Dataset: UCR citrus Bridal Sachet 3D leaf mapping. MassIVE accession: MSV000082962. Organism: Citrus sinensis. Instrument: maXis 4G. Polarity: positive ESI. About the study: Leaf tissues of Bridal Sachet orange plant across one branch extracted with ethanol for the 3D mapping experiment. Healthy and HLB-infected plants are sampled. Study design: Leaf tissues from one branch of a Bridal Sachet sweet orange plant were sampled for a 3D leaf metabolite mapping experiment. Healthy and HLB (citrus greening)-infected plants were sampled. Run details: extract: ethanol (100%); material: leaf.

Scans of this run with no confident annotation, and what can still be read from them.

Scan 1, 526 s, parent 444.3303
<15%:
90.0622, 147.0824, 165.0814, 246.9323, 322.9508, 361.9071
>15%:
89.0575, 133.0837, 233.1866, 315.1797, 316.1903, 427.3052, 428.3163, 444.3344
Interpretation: The ion is C24H46NO6+. A better scan would help confirm this.

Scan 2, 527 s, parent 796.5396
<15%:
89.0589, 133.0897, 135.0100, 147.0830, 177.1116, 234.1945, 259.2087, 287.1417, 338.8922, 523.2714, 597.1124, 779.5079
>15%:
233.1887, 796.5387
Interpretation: Best ion formula, uncertain: C40H78NO14+. A better scan would help confirm this.

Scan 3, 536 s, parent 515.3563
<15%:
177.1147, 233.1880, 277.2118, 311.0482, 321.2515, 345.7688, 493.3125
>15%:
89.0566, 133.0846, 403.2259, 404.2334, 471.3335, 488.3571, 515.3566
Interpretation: Best ion formula, uncertain: C28H51O8+. A better scan would help confirm this.

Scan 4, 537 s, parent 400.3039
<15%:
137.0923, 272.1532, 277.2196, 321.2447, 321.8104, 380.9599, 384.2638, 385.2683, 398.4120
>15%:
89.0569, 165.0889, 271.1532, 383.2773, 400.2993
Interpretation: The ion is C22H42NO5+. A better scan would help confirm this. (p = 0.92).
Annotated peaks: 383.2773: C22H39O5+ (NH3 lost); 271.1532: C14H23O5+

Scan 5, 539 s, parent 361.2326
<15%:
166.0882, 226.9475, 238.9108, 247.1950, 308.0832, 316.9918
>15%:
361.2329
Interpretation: Best ion formula, uncertain: C20H34NaO4+. This ion alone may not settle the call.

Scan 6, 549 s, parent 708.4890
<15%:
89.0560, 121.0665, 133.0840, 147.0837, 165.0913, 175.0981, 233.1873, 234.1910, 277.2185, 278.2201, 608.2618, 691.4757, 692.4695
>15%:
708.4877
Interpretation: The ion is C36H70NO12+. A better scan would help confirm this.

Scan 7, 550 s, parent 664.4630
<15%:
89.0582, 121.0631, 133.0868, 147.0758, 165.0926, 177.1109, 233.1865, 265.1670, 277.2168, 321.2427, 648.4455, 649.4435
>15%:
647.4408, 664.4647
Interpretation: The ion is C34H66NO11+.

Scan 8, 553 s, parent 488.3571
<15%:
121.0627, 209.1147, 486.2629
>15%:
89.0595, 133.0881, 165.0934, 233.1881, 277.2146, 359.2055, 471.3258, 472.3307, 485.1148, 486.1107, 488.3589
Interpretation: Best ion formula, uncertain: C26H50NO7+. (p = 0.57).
Annotated peaks: 488.3589: C26H50NO7+ precursor; 471.3258: C26H47O7+ (NH3 lost); 359.2055: C18H31O7+; 209.1147: C12H17O3+
Chance of each structure for C26H46O7 [M+NH4]+: 0.10 CCCCCCCCc1ccc(OCCOCCOCCOCCOCCOCCO)cc1; 0.90 other

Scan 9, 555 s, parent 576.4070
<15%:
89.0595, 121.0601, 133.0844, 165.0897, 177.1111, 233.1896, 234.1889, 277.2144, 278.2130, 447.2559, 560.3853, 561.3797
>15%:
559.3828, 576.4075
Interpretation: [M+NH4]+ of C30H54O9, probably Anapoe-X-114, CC(C)(C)CC(C)(C)c1ccc(OCCOCCOCCOCCOCCOCCOCCOCCO)cc1. Class: Benzene and substituted derivatives. (p = 0.73).
Annotated peaks: 576.4075: C30H58NO9+ precursor; 559.3828: C30H55O9+ (NH3 lost); 447.2559: C22H39O9+; 278.2130: C17H28NO2+; 277.2144: C18H29O2+; 177.1111: C8H17O4+; 133.0844: C6H13O3+; 89.0595: C4H9O2+
Chance of each structure for C30H54O9 [M+NH4]+: 0.73 Anapoe-X-114, CC(C)(C)CC(C)(C)c1ccc(OCCOCCOCCOCCOCCOCCOCCOCCO)cc1; 0.04 CCCCCCCCc1ccc(OCCOCCOCCOCCOCCOCCOCCOCCO)cc1; 0.23 other

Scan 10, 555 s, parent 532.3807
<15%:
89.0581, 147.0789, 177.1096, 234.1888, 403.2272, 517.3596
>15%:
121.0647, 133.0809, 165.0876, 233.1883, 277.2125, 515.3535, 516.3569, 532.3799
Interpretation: [M+NH4]+ of C28H50O8; best candidate, uncertain: CC(C)(C)CC(C)(C)c1ccc(OCCOCCOCCOCCOCCOCCOCCO)cc1. A better scan would help confirm this. (p = 0.61).
Annotated peaks: 532.3799: C28H54NO8+ precursor; 515.3535: C28H51O8+ (NH3 lost); 403.2272: C20H35O8+; 277.2125: C18H29O2+; 147.0789: C10H11O+; 121.0647: C8H9O+
Chance of each structure for C28H50O8 [M+NH4]+: 0.61 CC(C)(C)CC(C)(C)c1ccc(OCCOCCOCCOCCOCCOCCOCCO)cc1; 0.03 CCCCCCCCc1ccc(OCCOCCOCCOCCOCCOCCOCCO)cc1; 0.36 other

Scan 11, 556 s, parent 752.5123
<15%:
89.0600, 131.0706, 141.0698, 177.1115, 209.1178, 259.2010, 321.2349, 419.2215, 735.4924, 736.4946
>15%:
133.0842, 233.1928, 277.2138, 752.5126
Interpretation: Best ion formula, uncertain: C38H74NO13+. (p = 0.60).
Annotated peaks: 752.5126: C38H74NO13+ precursor; 735.4924: C38H71O13+ (NH3 lost); 277.2138: C18H29O2+; 209.1178: C12H17O3+; 177.1115: C8H17O4+; 141.0698: C11H9+; 133.0842: C6H13O3+; 131.0706: C6H11O3+; 89.0600: C4H9O2+
Chance of each structure for C38H70O13 [M+NH4]+: 0.10 CCCCCCCCc1ccc(OCCOCCOCCOCCOCCOCCOCCOCCOCCOCCOCCOCCO)cc1; 0.03 CC(C)(C)CC(C)(C)c1ccc(OCCOCCOCCOCCOCCOCCOCCOCCOCCOCCOCCOCCO)cc1; 0.87 other

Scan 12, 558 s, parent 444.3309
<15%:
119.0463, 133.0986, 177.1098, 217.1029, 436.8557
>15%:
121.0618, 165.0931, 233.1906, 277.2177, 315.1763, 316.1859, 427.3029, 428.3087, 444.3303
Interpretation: [M+NH4]+ of C24H42O6, probably CC(C)(C)CC(C)(C)c1ccc(OCCOCCOCCOCCOCCO)cc1. (p = 0.72).
Annotated peaks: 444.3303: C24H46NO6+ precursor; 427.3029: C24H43O6+ (NH3 lost); 315.1763: C16H27O6+
Chance of each structure for C24H42O6 [M+NH4]+: 0.72 CC(C)(C)CC(C)(C)c1ccc(OCCOCCOCCOCCOCCO)cc1; 0.05 CCCCCC(C)(C)c1ccc(OCCOCCOCCOCCOCCO)cc1; 0.23 other

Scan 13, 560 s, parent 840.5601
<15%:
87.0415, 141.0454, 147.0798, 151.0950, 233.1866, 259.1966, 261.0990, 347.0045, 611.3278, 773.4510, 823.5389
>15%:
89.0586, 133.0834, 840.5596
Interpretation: Best ion formula, uncertain: C42H82NO15+. A better scan would help confirm this.

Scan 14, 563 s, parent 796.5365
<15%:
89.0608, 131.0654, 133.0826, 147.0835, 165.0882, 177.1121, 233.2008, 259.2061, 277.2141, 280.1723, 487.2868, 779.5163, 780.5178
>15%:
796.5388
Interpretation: Best ion formula, uncertain: C40H78NO14+. A better scan would help confirm this. (p = 0.77).
Annotated peaks: 796.5388: C40H78NO14+ precursor; 779.5163: C40H75O14+ (NH3 lost); 280.1723: C12H26NO6+; 277.2141: C18H29O2+; 259.2061: C18H27O+; 177.1121: C8H17O4+; 89.0608: C4H9O2+
Chance of each structure for C40H74O14 [M+NH4]+: 0.10 CCCCCCCCc1ccc(OCCOCCOCCOCCOCCOCCOCCOCCOCCOCCOCCOCCOCCO)cc1; 0.09 Triton X-100.13, CC(C)(C)CC(C)(C)c1ccc(OCCOCCOCCOCCOCCOCCOCCOCCOCCOCCOCCOCCOCCO)cc1; 0.81 other

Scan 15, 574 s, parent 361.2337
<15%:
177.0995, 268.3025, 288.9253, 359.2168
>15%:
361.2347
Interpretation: The ion is C20H34NaO4+. This ion alone may not settle the call.
